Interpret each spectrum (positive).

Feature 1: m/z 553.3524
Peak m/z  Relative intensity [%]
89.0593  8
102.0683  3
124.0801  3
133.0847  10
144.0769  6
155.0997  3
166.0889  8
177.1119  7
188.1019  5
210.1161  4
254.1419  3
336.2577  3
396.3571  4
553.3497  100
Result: Best ion formula, uncertain: C32H50NaO6+. A better scan would help confirm this. Observed at 470 s.

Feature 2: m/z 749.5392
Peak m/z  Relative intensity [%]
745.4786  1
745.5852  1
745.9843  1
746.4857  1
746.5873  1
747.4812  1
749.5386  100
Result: Best ion formula, uncertain: C38H78NaO12+. This ion alone may not settle the call. Observed at 458 s.

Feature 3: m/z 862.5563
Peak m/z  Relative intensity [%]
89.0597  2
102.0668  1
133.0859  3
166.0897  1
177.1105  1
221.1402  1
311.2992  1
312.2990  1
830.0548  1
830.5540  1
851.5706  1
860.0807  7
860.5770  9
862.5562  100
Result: Small ions: 133.0859 C6H13O3+, 89.0597 C4H9O2+. Commonly read as 133.0859 (polyethylene glycol unit), 89.0597 (polyethylene glycol unit), though other structures fit. Formula: undetermined. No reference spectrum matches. Observed at 469 s.

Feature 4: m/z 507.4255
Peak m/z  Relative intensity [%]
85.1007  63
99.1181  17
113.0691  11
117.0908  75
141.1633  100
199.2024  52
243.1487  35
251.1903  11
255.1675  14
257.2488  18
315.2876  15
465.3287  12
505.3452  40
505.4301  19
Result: C28H59O7+; most likely C28H58O7 as [M+H]+. No structure assigned. Likely class: Organooxygen compounds. A better scan would help confirm this. Observed at 459 s.
Fragment ions: m/z 85.1007 C6H13+ | m/z 117.0908 C6H13O2+ | m/z 141.1633 C10H21+ | m/z 315.2876 C19H39O3+

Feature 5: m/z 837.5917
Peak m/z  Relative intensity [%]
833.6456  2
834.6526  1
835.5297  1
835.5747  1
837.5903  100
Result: Best ion formula, uncertain: C42H86NaO14+. This ion alone may not settle the call. Observed at 458 s.

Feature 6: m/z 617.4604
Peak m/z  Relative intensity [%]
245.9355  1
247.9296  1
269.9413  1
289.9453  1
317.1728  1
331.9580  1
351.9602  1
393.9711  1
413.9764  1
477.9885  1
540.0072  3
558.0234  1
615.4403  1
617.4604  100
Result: Best ion formula, uncertain: C32H66NaO9+. This ion alone may not settle the call. Observed at 461 s.

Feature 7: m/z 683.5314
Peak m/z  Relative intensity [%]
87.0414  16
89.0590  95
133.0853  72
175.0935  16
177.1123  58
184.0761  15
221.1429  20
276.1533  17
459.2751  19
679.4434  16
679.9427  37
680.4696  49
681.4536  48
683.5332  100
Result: C36H75O11+; most likely C36H74O11 as [M+H]+. No structure assigned. Observed at 460 s.

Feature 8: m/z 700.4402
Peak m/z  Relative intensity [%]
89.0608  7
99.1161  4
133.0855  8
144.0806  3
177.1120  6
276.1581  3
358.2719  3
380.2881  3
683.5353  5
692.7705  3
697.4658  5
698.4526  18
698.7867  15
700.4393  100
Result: Small ions: 144.0806 C10H10N+, 133.0855 C6H13O3+, 99.1161 C7H15+. Commonly read as 133.0855 (polyethylene glycol unit), though other structures fit. Formula: undetermined. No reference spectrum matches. Observed at 461 s.

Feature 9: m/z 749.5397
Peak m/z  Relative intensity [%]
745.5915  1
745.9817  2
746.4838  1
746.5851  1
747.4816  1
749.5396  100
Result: Best ion formula, uncertain: C38H78NaO12+. This ion alone may not settle the call. Observed at 457 s.

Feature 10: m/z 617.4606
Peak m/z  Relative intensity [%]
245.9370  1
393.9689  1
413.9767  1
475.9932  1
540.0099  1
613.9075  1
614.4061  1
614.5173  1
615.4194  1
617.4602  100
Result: Best ion formula, uncertain: C32H66NaO9+. This ion alone may not settle the call. Observed at 463 s.

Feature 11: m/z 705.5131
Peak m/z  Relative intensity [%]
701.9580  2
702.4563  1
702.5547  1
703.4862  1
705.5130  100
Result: Best ion formula, uncertain: C36H74NaO11+. This ion alone may not settle the call. Observed at 458 s.

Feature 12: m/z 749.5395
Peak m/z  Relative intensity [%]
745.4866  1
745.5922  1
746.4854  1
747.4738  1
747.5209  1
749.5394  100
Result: Best ion formula, uncertain: C38H78NaO12+. This ion alone may not settle the call. Observed at 459 s.

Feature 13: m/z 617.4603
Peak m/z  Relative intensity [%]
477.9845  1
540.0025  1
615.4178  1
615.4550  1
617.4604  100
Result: Best ion formula, uncertain: C32H66NaO9+. This ion alone may not settle the call. Observed at 462 s.

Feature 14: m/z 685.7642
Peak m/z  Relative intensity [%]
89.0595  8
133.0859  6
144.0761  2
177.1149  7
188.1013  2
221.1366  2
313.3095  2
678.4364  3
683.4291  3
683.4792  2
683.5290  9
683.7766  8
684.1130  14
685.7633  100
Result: Small ions: 144.0761 C5H10N3O2+, 133.0859 C6H13O3+, 89.0595 C4H9O2+. Commonly read as 133.0859 (polyethylene glycol unit), 89.0595 (polyethylene glycol unit), though other structures fit. Formula: undetermined. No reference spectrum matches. Observed at 462 s.

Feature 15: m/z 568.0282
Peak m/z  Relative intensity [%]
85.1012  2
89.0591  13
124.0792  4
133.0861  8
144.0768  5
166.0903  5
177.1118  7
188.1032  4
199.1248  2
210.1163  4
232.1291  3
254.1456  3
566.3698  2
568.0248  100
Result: Small ions: 133.0861 C6H13O3+, 89.0591 C4H9O2+, 85.1012 C6H13+. Commonly read as 133.0861 (polyethylene glycol unit), 89.0591 (polyethylene glycol unit), though other structures fit. Formula: undetermined. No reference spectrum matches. Observed at 469 s.
